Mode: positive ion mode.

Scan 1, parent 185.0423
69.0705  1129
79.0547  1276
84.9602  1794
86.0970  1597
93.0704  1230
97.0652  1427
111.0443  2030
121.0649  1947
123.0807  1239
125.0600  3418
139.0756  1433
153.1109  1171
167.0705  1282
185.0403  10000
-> Not annotated. RT = 2.1 min

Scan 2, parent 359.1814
70.0657  137 C4H8N+
72.0815  227 C4H10N+
84.0813  427 C5H10N+
86.0968  167 C5H12N+
129.1026  632 C6H13N2O+
186.1004  370
200.1153  151
227.1391  1674 C11H19N2O3+
244.0971  142 C14H14NO3+
271.1289  1399 C12H19N2O5+
285.1216  238 C13H19NO6+•
300.1684  868 C14H24N2O5+•
344.1579  529 C15H24N2O7+•
359.1836  10000 C16H27N2O7+ precursor
-> Ion formula probably C16H27N2O7+. Confidence 0.65. RT = 2.2 min

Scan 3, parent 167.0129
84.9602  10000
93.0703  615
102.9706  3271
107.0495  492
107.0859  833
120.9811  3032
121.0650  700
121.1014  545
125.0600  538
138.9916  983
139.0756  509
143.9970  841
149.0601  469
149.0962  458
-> Likely inorganic or metal-containing ion. Confidence 0.80. RT = 2.2 min

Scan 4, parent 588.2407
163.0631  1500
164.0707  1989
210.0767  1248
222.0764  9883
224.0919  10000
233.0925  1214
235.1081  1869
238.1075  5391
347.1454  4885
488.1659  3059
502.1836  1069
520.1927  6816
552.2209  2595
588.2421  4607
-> Neutral losses: 2 H2O to 552.2209. RT = 2.2 min

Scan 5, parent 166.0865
67.0549  387 C5H7+
96.0812  337 C6H10N+
120.0446  623 C7H6NO+
120.0812  642 C8H10N+
122.0604  421 C7H8NO+
123.0682  723 C7H9NO+•
124.0760  599 C7H10NO+
134.0602  301 C8H8NO+
138.0550  1153 C7H8NO2+
138.0912  395 C8H12NO+
142.9671  2551
148.1121  484
151.0629  1814 C8H9NO2+•
166.0863  10000 C9H12NO2+ precursor
-> The ion is C9H12NO2+. Confidence 1.00. RT = 2.2 min

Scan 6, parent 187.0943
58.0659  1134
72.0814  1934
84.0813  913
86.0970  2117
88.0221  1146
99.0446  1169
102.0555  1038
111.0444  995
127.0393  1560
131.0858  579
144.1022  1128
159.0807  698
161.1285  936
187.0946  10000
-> Small ions: 127.0393 C6H7O3+, 111.0444 C6H7O2+, 84.0813 C5H10N+. Often a marker: 84.0813 (lysine or pipecolate immonium); isomers are possible. RT = 2.2 min

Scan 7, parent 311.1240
136.0757  1361 C8H10NO+
204.1025  723 C12H14NO2+
233.1298  748 C13H17N2O2+
247.1109  940
251.1039  789 C12H15N2O4+
263.1385  1410
265.1180  1775
267.1344  1354 C13H19N2O4+
275.1011  1215
279.1339  925
293.1124  4449
293.1497  2435
294.0969  1039
311.1232  10000 C14H19N2O6+ precursor
-> Ion formula probably C14H19N2O6+. This spectrum alone may not be enough to confirm it. Confidence 0.65. RT = 2.2 min

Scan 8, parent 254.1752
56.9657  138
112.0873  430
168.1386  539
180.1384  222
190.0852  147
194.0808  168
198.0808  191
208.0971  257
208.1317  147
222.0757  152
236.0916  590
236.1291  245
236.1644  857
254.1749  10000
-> The ion is C14H24NO3+. RT = 2.2 min

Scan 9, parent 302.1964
62.0608  767 C2H8NO+
81.0705  673 C6H9+
86.0970  478 C5H12N+
102.0918  10000 C5H12NO+
123.1171  2734 C9H15+
302.1971  4951 C15H28NO5+ precursor
-> [M+H]+ of C15H27NO5; best candidate, uncertain: CC1(C)CC(OC(=O)CCC(=O)O)CC(C)(C)N1CCO. Confidence 0.70. RT = 2.3 min.
Candidates for C15H27NO5 [M+H]+, with the chance of each: CC1(C)CC(OC(=O)CCC(=O)O)CC(C)(C)N1CCO (0.70); something else (0.30)

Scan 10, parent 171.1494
55.0550  947 C4H7+
72.0451  5864 C3H6NO+
72.0815  1213 C4H10N+
83.0497  999 C5H7O+
83.0861  1892 C6H11+
89.0715  8384 C3H9N2O+
97.0081  1127
97.0653  1063 C6H9O+
111.0444  2200
125.0599  1022
139.0392  1345
148.0185  1750
158.0451  807
171.1494  10000 C9H19N2O+ precursor
-> C9H19N2O+; most likely C9H18N2O as [M+H]+. No structure assigned. Confidence 0.87. RT = 2.3 min

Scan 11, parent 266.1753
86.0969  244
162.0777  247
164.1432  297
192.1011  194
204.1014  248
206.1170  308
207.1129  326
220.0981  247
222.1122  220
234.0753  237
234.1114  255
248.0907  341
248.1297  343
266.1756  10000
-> The ion is C15H24NO3+. This scan alone may not settle the call. RT = 2.3 min

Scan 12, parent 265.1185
86.0971  365 C5H12N+
95.0496  303 C6H7O+
131.0075  535
137.0962  372 C9H13O+
202.1224  349
219.1163  517
220.0968  337 C12H14NO3+
221.1289  426 C12H17N2O2+
229.0999  348
247.1078  2585 C13H15N2O3+
247.1441  1046
248.0914  495
248.1272  325
265.1190  10000 C13H17N2O4+ precursor
-> Ion formula probably C13H17N2O4+. Confidence 0.84. RT = 2.3 min.
Candidates for C13H16N2O4 [M+H]+, with the chance of each: COc1ccc(C2=NNC(=O)CC2CO)cc1OC (0.14); something else (0.86)

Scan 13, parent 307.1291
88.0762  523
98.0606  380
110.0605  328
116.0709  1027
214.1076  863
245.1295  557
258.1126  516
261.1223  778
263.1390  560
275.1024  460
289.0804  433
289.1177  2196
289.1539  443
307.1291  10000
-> The ion is C15H19N2O5+. RT = 2.3 min

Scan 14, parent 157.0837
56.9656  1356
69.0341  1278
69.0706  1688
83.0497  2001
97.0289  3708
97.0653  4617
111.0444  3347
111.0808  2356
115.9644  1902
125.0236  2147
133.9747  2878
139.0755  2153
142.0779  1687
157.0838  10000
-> Small ions: 111.0444 C6H7O2+, 97.0289 C5H5O2+, 83.0497 C5H7O+. RT = 2.3 min

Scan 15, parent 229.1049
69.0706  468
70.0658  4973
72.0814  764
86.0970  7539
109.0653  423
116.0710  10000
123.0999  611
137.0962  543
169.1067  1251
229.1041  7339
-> Small ions: 86.0970 C5H12N+, 72.0814 C4H10N+. Often a marker: 86.0970 (leucine or isoleucine immonium); isomers are possible. RT = 2.4 min

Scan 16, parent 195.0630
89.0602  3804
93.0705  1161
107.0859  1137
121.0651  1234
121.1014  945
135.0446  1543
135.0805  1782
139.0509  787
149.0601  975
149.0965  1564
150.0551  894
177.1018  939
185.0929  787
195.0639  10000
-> Small ions: 150.0551 C8H8NO2+, 139.0509 C6H7N2O2+, 93.0705 C7H9+, 89.0602 C4H9O2+. Often a marker: 89.0602 (polyethylene glycol unit); isomers are possible. RT = 2.4 min

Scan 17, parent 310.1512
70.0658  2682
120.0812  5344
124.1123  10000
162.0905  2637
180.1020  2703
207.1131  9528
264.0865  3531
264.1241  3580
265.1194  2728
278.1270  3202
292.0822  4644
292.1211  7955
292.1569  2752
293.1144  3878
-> Neutral losses: CH4O to 278.1270. Small ions: 124.1123 C8H14N+, 120.0812 C8H10N+, 70.0658 C4H8N+. Often a marker: 120.0812 (phenylalanine immonium), 70.0658 (proline immonium); isomers are possible. RT = 2.4 min

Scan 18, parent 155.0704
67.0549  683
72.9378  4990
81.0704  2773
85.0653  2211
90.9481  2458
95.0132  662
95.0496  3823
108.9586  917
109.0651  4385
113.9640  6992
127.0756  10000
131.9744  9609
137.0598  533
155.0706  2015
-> The ion is C8H11O3+. RT = 2.4 min

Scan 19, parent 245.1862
69.0705  732 C5H9+
72.0815  650 C4H10N+ (piece *CCCCN)
86.0970  1050 C5H12N+ (piece *CCCCCN)
96.0812  728 C6H10N+
97.0653  558 C6H9O+
114.0917  10000 C6H12NO+ (piece *C(=O)CCCCCN)
115.0754  406 C6H11O2+ (piece *CCCCCC(=O)O)
132.1022  2839 C6H14NO2+ (piece *NCCCCCC(=O)O)
140.0708  411
168.0656  682
199.1111  483
227.1756  1788 C12H23N2O2+
228.1596  9199 C12H22NO3+
245.1864  9478 C12H25N2O3+ precursor
-> Likely N-(6-aminohexanoyl)-6-aminohexanoic acid, NCCCCCC(=O)NCCCCCC(=O)O (C12H24N2O3, [M+H]+). Likely class: Fatty Acyls. Confidence 0.72. RT = 2.4 min.
Candidates for C12H24N2O3 [M+H]+, with the chance of each: N-(6-aminohexanoyl)-6-aminohexanoic acid, NCCCCCC(=O)NCCCCCC(=O)O (0.72); something else (0.28)

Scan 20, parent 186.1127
60.0451  1510 C2H6NO+
98.0605  1802 C5H8NO+
111.0808  4893 C7H11O+
126.0552  4724 C6H8NO2+
126.0915  1138 C7H12NO+
133.9887  1110
137.0598  1534 C8H9O2+
138.0551  2231 C7H8NO2+
144.0656  3147 C6H10NO3+
154.0496  1121
155.0705  1161 C8H11O3+
168.0212  10000
168.1020  7476 C9H14NO2+
186.1125  7441 C9H16NO3+ precursor
-> The ion is C9H16NO3+. Confidence 0.99. RT = 2.5 min

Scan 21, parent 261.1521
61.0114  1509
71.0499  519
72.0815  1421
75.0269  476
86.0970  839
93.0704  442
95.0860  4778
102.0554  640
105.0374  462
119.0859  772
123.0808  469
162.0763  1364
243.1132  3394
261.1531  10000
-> Small ions: 95.0860 C7H11+, 72.0815 C4H10N+. RT = 2.5 min

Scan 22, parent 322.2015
70.0659  117 C4H8N+
72.0815  107 C4H10N+
98.0605  104 C5H8NO+
123.1045  311
124.0762  107 C7H10NO+
140.1070  106 C8H14NO+
192.1749  281 C13H22N+
208.0459  121
276.1248  126
304.0836  107
304.1241  300
304.1906  143
305.1130  169
322.2010  10000 C18H28NO4+ precursor
-> C18H28NO4+; most likely C18H27NO4 as [M+H]+. No structure assigned. Confidence 0.76. RT = 2.5 min

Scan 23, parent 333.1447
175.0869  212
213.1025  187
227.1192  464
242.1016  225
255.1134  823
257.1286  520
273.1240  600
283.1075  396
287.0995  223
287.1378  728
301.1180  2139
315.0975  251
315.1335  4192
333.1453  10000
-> C17H21N2O5+; most likely C17H20N2O5 as [M+H]+. No structure assigned. RT = 2.5 min

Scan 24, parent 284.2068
70.0658  416
89.0602  8276 C4H9O2+
127.0863  464
133.0860  6377 C6H13O3+
151.0963  629 C6H15O4+
177.1118  1166
239.1490  10000 C10H23O6+
266.1029  493
-> [M+NH4]+ of C12H26O6; best candidate, uncertain: 3,6,9,12,15-Pentaoxaheptadecan-1-ol, CCOCCOCCOCCOCCOCCO. Likely class: Organooxygen compounds. Confidence 0.54. RT = 2.5 min.
Candidates for C12H26O6 [M+NH4]+, with the chance of each: 3,6,9,12,15-Pentaoxaheptadecan-1-ol, CCOCCOCCOCCOCCOCCO (0.54); something else (0.46)

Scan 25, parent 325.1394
208.1332  724 C12H18NO2+
218.1176  805 C13H16NO2+
235.1446  779 C13H19N2O2+
237.0881  1020 C11H13N2O4+
261.1248  693 C14H17N2O3+
262.1077  641 C14H16NO4+
265.1180  880
279.1338  3418 C14H19N2O4+
289.1175  1055
293.1136  1145 C14H17N2O5+
307.0893  918
307.1287  3579
308.1135  720 C15H18NO6+
325.1400  10000 C15H21N2O6+ precursor
-> The ion is C15H21N2O6+. Confidence 0.99. RT = 2.6 min

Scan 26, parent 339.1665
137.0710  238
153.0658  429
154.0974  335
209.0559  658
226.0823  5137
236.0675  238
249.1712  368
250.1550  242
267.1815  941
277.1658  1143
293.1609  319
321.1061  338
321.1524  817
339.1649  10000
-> Ranked ion formulas (unconfirmed): C15H23N4O5+ 0.85. If right, neutral C15H22N4O5, [M+H]+. If C15H23N4O5+: peaks explained: 293.1609 C14H21N4O3+, 277.1658 C14H21N4O2+, 267.1815 C13H23N4O2+, 250.1550 C13H20N3O2+, 249.1712 C13H21N4O+, 236.0675 C10H10N3O4+, 226.0823 C9H12N3O4+, 209.0559 C9H9N2O4+, 154.0974 C7H12N3O+, 153.0658 C7H9N2O2+, 137.0710 C7H9N2O+. RT = 2.6 min

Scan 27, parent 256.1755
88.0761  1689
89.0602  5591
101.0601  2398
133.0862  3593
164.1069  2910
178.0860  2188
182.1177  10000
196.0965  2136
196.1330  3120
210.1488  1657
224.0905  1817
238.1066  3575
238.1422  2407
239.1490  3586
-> The ion is C10H26NO6+. RT = 2.6 min

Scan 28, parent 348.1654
60.0451  2925 C2H6NO+
70.0658  3400 C4H8N+
85.0289  4238 C4H5O2+
86.0604  2952 C4H8NO+
98.0603  2760 C5H8NO+
126.0550  2873 C6H8NO2+
130.0866  3571 C6H12NO2+
136.0755  2858 C8H10NO+
207.0652  3423
302.1054  4000
316.1396  10000 C14H22NO7+
330.1008  3410
330.1414  6985
331.1300  4296
-> Ion formula probably C15H26NO8+. Confidence 0.82. RT = 2.6 min

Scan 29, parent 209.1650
59.0499  2053 C3H7O+
69.0705  1652 C5H9+
89.0602  6748
96.0812  10000 C6H10N+
107.0860  1207 C8H11+
113.1077  3008 C6H13N2+
121.0650  1224 C8H9O+
133.0861  1923
135.0807  1367 C9H11O+
149.0600  2194
149.0963  2328 C10H13O+
163.0752  1528
191.1190  1637
209.1655  6650 C12H21N2O+ precursor
-> Ion formula probably C12H21N2O+. Confidence 0.65. RT = 2.6 min

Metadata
Source given for the study: dissolved organic matter
MS platform: Q Exactive Plus
Preparation in this study: Solid-phase extraction (PPL) of DOM; LC-MS/MS on Q Exactive Plus, positive mode, MS2 acquisition.
Material: dissolved organic matter, PPL extract
Study: NIOZ data for DOM interlaboratory study
MassIVE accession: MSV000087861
